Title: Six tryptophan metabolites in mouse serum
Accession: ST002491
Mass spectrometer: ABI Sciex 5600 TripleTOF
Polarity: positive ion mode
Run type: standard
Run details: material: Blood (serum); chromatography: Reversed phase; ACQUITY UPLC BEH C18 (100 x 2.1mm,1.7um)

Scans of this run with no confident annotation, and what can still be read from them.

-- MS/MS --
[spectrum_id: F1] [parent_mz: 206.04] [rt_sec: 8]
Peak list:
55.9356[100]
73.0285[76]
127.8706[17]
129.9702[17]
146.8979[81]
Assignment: Reads as inorganic or metal-containing ion. A better scan would help confirm this.

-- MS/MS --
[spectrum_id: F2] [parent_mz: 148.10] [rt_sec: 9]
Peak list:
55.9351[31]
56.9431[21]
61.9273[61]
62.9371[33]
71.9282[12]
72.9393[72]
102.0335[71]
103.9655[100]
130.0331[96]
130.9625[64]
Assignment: Reads as inorganic or metal-containing ion. A better scan would help confirm this.

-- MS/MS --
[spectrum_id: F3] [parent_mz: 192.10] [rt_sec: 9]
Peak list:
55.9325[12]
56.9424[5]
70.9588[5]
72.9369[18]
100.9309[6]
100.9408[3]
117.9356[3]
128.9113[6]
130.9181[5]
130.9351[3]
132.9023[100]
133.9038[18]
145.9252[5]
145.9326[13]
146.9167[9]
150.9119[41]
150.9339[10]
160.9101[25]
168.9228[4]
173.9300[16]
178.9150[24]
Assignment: Reads as inorganic or metal-containing ion.

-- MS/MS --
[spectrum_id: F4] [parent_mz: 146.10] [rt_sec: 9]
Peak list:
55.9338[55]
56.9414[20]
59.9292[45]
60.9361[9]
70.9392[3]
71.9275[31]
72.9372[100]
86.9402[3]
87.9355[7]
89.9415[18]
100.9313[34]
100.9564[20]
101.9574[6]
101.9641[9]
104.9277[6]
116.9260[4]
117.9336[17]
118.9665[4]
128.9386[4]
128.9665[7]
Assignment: Reads as inorganic or metal-containing ion.

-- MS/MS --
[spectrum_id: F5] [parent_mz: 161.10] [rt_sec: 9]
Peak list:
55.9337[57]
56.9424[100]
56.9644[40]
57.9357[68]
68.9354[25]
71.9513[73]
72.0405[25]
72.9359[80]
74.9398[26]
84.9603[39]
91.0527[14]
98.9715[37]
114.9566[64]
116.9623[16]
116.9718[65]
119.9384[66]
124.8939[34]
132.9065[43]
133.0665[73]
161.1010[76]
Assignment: Reads as inorganic or metal-containing ion.

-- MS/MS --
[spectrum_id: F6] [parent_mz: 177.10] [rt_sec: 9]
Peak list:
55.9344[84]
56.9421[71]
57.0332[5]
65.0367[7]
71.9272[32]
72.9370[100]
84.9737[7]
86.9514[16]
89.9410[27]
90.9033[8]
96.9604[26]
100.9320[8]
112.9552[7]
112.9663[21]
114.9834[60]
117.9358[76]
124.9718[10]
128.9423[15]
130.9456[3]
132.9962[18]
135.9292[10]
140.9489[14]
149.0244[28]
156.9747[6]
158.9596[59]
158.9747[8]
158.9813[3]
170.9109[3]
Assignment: Reads as inorganic or metal-containing ion.

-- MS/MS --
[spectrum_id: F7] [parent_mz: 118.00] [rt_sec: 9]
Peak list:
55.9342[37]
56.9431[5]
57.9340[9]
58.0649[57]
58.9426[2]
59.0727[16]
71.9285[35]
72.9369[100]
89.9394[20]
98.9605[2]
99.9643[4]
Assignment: Reads as inorganic or metal-containing ion.

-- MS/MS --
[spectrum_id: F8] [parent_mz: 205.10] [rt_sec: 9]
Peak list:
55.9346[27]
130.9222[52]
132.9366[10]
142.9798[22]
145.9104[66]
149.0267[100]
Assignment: Reads as inorganic or metal-containing ion. A better scan would help confirm this.
